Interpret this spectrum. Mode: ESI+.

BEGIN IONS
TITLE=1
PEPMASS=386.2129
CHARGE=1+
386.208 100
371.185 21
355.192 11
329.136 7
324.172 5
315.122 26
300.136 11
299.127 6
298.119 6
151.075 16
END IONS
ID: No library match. No confident formula. RT = 786 s

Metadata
Acquired on: Q-Exactive plus
Preparation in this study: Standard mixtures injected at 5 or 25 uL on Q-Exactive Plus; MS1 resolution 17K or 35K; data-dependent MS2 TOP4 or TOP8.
Run details: method: MS1 resolution 17K, TOP8; material: NIH standard mixture; run type: standard; dose: concentration level 1
Data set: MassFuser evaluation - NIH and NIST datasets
